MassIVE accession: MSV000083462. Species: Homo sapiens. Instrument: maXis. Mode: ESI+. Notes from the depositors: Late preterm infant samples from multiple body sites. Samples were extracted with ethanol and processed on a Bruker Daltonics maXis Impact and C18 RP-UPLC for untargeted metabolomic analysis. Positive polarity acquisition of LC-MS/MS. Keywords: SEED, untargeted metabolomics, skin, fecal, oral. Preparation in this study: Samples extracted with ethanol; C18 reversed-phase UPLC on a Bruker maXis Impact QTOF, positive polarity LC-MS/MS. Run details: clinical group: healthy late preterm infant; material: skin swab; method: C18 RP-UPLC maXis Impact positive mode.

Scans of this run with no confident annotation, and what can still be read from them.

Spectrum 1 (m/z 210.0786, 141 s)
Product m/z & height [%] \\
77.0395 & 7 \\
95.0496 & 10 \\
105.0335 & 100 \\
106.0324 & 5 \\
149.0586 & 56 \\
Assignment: Tentative formulas, best first: C10H12NO4+ 0.35.

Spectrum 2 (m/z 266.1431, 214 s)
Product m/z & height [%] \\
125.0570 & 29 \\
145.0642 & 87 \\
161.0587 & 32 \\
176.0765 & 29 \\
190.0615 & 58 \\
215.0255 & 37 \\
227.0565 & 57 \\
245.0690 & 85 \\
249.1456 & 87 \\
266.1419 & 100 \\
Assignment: Ion formula probably C13H22NaO4+. The selected precursor is its M+1 isotope peak.

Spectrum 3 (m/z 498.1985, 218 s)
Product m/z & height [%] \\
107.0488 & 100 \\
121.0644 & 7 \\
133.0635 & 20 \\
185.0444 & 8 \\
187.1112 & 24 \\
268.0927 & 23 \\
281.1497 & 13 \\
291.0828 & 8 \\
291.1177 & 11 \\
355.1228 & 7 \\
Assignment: Ion formula probably C23H32NO11+. Confidence 0.69.
Peak assignments: 107.0488 C7H7O+ | 121.0644 C8H9O+ | 133.0635 C9H9O+ | 185.0444 C8H9O5+ | 187.1112 C13H15O+ | 355.1228 C13H23O11+

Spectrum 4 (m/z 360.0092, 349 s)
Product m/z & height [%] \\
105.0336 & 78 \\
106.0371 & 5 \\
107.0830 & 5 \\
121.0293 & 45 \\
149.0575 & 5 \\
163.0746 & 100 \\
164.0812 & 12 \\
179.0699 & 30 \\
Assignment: No confident match or formula.

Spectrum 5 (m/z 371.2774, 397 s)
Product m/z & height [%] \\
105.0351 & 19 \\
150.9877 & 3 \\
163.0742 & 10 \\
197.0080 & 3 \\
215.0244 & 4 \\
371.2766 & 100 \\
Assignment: Tentative formulas, best first: C21H39O5+ 0.15.
